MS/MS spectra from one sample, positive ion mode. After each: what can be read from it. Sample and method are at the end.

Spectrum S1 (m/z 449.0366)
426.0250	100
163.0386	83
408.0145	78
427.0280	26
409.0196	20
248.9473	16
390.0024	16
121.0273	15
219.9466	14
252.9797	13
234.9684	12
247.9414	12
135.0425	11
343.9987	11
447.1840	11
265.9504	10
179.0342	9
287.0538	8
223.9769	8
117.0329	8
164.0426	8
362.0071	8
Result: No annotation. Elutes at 1.9 min.

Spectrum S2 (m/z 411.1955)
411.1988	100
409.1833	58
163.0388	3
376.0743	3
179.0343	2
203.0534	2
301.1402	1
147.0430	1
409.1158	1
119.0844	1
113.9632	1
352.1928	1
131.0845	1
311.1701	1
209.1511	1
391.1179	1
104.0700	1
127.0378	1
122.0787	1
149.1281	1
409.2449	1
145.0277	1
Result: Best ion formula, uncertain: C19H32NaO8+. Elutes at 2.0 min.

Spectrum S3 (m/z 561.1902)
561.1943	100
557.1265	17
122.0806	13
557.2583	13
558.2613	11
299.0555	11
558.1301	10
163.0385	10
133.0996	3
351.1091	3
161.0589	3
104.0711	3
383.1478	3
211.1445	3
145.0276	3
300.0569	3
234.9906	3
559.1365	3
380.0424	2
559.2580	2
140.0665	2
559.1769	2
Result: By mass alone: 122.0806 C4H12NO3+. Elutes at 2.0 min.

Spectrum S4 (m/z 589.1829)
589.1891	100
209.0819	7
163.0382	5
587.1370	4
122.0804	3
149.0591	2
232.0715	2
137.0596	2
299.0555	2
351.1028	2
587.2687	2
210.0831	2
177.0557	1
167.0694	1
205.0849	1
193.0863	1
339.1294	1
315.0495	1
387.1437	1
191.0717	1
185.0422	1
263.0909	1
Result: By mass alone: 137.0596 C8H9O2+, 122.0804 C4H12NO3+. Elutes at 2.4 min.

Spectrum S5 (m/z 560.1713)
560.1760	100	C27H30NO12+ (precursor)
274.1291	36
287.0558	26
163.0385	15	C9H7O3+
122.0808	9	C4H12NO3+
130.0860	8	C6H12NO2+
275.1312	8
256.1181	6	C12H18NO5+
110.0587	6
128.0704	5	C6H10NO2+
557.1238	5
112.0754	4	C6H10NO+
97.0276	4	C5H5O2+
288.0582	4
283.0605	4
557.2476	3
109.0280	3	C6H5O2+
127.0381	3	C6H7O3+
388.9539	2
161.0580	2
557.2253	2
145.0273	2	C9H5O2+
Result: Ion C27H30NO12+, likely [M+H]+ of C27H29NO12; structure open. This scan alone may not settle the call. Estimated probability 0.75. Elutes at 2.5 min.

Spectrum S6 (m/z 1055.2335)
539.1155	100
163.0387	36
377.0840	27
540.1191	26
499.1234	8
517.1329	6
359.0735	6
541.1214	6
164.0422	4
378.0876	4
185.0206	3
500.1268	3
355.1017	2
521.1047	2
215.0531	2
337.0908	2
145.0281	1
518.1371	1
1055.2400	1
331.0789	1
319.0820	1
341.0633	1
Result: Composition C50H48NaO24+; not identified further. Some main peaks are unassigned, so the spectrum may be mixed. Elutes at 2.9 min.

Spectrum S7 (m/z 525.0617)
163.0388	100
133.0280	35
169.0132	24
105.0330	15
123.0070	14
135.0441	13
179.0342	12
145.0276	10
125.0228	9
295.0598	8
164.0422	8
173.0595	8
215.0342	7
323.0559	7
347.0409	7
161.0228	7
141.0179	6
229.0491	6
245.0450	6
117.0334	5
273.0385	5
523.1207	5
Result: By mass alone: 141.0179 C6H5O4+, 125.0228 C6H5O3+. Elutes at 3.0 min.

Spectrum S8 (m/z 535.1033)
287.0552	100	C15H11O6+
288.0591	15
163.0388	14	C9H7O3+
127.0384	7	C6H7O3+
377.0847	5	C18H17O9+
145.0488	4	C6H9O4+
109.0277	3
159.0286	3
97.0276	3
145.0280	2
231.0505	2
105.0177	2
289.0600	2
117.0332	2
122.0811	2
164.0415	1
153.0186	1
99.0426	1
135.0436	1
Result: Tentatively UNII-Y21Y84KXUM, O=C(O)CC(=O)OCC1OC(Oc2c(-c3ccc(O)cc3)oc3cc(O)cc(O)c3c2=O)C(O)C(O)C1O or a related isomer (C24H22O14, [M+H]+). Likely class: Flavonoids. Estimated probability 0.67. Elutes at 3.0 min.
Chance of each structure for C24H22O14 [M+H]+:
UNII-Y21Y84KXUM, O=C(O)CC(=O)OCC1OC(Oc2c(-c3ccc(O)cc3)oc3cc(O)cc(O)c3c2=O)C(O)C(O)C1O (67%)
other (33%)

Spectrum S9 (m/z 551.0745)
163.0390	100	C9H7O3+
551.0797	85	C25H20NaO13+ (precursor)
389.0486	63	C18H13O10+
147.0048	32	C6H4NaO3+
303.0500	29	C15H11O7+
103.0146	18	C5H4NaO+
390.0518	11
145.0281	11	C9H5O2+
164.0423	11
549.0650	11
135.0436	10	C8H7O2+
387.0324	7
185.0204	6	C9H6NaO3+
371.0384	6	C18H11O9+
169.0128	5	C7H5O5+
125.0233	5	C6H5O3+
117.0334	5	C8H5O+
304.0547	5
122.0808	5
227.0156	4	C7H8NaO7+
349.0542	4
203.0318	4
Result: Tentatively O=C(C=Cc1ccc(O)c(O)c1)OC1C=C(C(=O)O)OC(C(=O)O)C1OC(=O)C=Cc1ccc(O)c(O)c1 (C25H20O13, [M+Na]+). Estimated probability 0.54. Elutes at 3.1 min.
Chance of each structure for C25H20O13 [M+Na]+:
O=C(C=Cc1ccc(O)c(O)c1)OC1C=C(C(=O)O)OC(C(=O)O)C1OC(=O)C=Cc1ccc(O)c(O)c1 (54%)
other (46%)

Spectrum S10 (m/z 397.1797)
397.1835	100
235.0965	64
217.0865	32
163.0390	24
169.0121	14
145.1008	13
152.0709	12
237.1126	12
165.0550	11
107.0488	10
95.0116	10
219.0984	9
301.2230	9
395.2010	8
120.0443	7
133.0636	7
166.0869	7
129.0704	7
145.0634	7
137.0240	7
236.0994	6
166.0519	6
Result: By mass alone: 145.1008 C11H13+, 107.0488 C7H7O+. Elutes at 3.1 min.

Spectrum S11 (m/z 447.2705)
255.2112	100
447.2744	54	C26H39O6+ (precursor)
173.1326	50	C13H17+
429.2635	32	C26H37O5+ loss of H2O
185.1323	24	C14H17+
145.1007	21	C11H13+
131.0852	19	C10H11+
105.0695	18	C8H9+
401.2686	17	C25H37O4+ loss of CH2O2
256.2144	16
147.1168	15	C11H15+
411.2535	13	C26H35O4+ loss of 2 H2O
159.1161	12	C12H15+
287.0547	12
119.0849	12	C9H11+
157.1007	11	C12H13+
95.0849	10	C7H11+
174.1361	9
133.1008	9	C10H13+
107.0847	9	C8H11+
273.2210	9	C19H29O+
365.2480	8	C25H33O2+ loss of CH6O4
Result: Composition C26H39O6+; not identified further. Estimated probability 0.98. Elutes at 3.2 min.

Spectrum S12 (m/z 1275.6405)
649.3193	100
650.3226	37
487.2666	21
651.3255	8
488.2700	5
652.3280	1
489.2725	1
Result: Best ion formula, uncertain: C64H100NaO24+. Another ion of the same compound would help confirm this. Some main peaks are unassigned, so the spectrum may be mixed. Elutes at 3.3 min.

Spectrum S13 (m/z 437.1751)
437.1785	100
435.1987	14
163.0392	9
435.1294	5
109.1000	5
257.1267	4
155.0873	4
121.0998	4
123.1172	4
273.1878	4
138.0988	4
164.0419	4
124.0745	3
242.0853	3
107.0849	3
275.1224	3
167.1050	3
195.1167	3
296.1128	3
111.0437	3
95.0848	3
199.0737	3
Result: By mass alone: 111.0437 C6H7O2+, 107.0849 C8H11+, 95.0848 C7H11+. Elutes at 3.4 min.

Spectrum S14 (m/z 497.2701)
163.0385	100	C9H7O3+
289.2171	27
335.2223	23
317.2107	21	C20H29O3+
271.2057	16	C19H27O+
319.0807	16
135.0432	14	C8H7O2+
145.0282	13	C9H5O2+
117.0327	11	C8H5O+
164.0419	11
299.1984	7
336.2250	7
290.2201	6
159.1160	6	C12H15+
253.1961	5
107.0851	5	C8H11+
133.1011	5	C10H13+
497.2737	5	C26H41O9+ (precursor)
318.2157	5
300.2020	4
123.1153	4
127.0378	4
Result: Best ion formula, uncertain: C26H41O9+. Estimated probability 0.83. Elutes at 3.4 min.

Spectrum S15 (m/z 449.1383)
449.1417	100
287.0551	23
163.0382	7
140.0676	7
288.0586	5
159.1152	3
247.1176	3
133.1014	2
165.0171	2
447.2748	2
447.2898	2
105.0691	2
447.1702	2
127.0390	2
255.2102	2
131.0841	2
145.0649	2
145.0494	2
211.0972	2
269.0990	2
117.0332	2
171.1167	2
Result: Best ion formula, uncertain: C20H26NaO10+. Elutes at 3.5 min.

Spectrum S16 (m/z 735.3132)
735.3200	100	C35H52NaO15+ (precursor)
487.2671	19
271.0426	5	C9H12NaO8+
163.0389	5	C9H7O3+
488.2707	4
127.0382	4	C6H7O3+
249.0611	4
145.0493	2	C6H9O4+
441.2609	2
126.9992	2	C3H4NaO4+
301.2145	1	C20H29O2+
185.0412	1	C6H10NaO5+
231.0502	1	C9H11O7+
319.2278	1
122.0809	1
691.3293	1	C34H52NaO13+ loss of CO2
211.1439	1
272.0477	1
128.0412	1
731.1583	1
489.2713	1
303.0487	1	C15H11O7+
Result: Ion C35H52NaO15+, likely [M+Na]+ of C35H52O15; structure open. Estimated probability 0.76. Elutes at 3.5 min.

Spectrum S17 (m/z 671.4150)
329.3050	100	C20H41O3+
311.2948	91	C20H39O2+
95.0845	73	C7H11+
163.0389	67	C9H7O3+
109.1005	60	C8H13+
309.2789	41	C20H37O2+
293.2841	37	C20H37O+
151.1477	36	C11H19+
123.1165	35	C9H15+
327.2905	33
297.2789	32	C19H37O2+
111.1163	29	C8H15+
281.2843	28	C19H37O+
121.1008	23	C9H13+
330.3099	22
137.1328	21	C10H17+
97.1004	20	C7H13+
491.3564	17	C26H51O8+
107.0851	16	C8H11+
135.1169	16	C10H15+
149.1324	15	C11H17+
294.2861	15
Result: Best ion formula, uncertain: C32H63O14+. Estimated probability 0.54. Elutes at 3.6 min.

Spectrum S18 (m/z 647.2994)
647.3027	100	C32H48NaO12+ (precursor)
603.3126	35	C31H48NaO10+ loss of CO2
122.0806	23
604.3164	14
487.2667	12
163.0384	11	C9H7O3+
301.2164	9	C20H29O2+
301.1253	8	C12H22NaO7+
584.1465	6
261.1341	5
586.1456	4
585.3018	4	C31H46NaO9+ loss of CH2O3
488.2690	4
127.0386	3	C6H7O3+
145.0279	3	C9H5O2+
119.0847	3	C9H11+
104.0697	3
548.1730	3
585.1536	3
147.1164	2	C11H15+
319.2251	2	C20H31O3+
99.0794	2	C6H11O+
Result: Best ion formula, uncertain: C32H48NaO12+. Estimated probability 0.54. Elutes at 3.6 min.

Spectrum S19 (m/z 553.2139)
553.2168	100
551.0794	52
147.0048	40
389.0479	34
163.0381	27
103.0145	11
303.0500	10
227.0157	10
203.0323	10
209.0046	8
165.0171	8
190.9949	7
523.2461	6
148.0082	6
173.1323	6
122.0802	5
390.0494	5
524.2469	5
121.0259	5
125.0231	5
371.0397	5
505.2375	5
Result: By mass alone: 173.1323 C13H17+, 125.0231 C6H5O3+, 122.0802 C4H12NO3+. Elutes at 3.7 min.

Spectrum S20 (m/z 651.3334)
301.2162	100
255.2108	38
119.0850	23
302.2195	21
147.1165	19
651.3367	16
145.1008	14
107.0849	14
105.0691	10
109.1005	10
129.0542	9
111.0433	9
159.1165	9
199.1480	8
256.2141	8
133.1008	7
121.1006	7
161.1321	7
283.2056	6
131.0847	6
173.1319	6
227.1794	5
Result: By mass alone: 173.1319 C13H17+, 161.1321 C12H17+, 159.1165 C12H15+, 147.1165 C11H15+, 145.1008 C11H13+, 133.1008 C10H13+, 131.0847 C10H11+, 129.0542 C6H9O3+, 121.1006 C9H13+, 119.0850 C9H11+, 109.1005 C8H13+, 107.0849 C8H11+, 105.0691 C8H9+. Elutes at 3.7 min.

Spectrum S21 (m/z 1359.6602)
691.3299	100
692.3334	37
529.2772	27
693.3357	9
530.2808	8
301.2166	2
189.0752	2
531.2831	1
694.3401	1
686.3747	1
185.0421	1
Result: Composition C68H104NaO26+; not identified further. Another ion of the same compound would help confirm this. Some main peaks are unassigned, so the spectrum may be mixed. Elutes at 3.8 min.

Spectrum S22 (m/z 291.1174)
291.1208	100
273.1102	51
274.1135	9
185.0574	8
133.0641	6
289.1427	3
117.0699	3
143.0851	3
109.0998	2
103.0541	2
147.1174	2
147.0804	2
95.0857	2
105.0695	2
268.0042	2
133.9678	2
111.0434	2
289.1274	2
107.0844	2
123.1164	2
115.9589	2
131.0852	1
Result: Best ion formula, uncertain: C14H20NaO5+. Elutes at 3.8 min.

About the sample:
Species: Phlox adsurgens
Acquired on: maXis
Preparation in this study: Aerial material freeze-dried and extracted three times with methanol; analysed on a maXis qTOF mass spectrometer.
Material: aerial parts
Extract: methanol
Method: maXis qTOF
Project: Phlox absurgens aerial extract
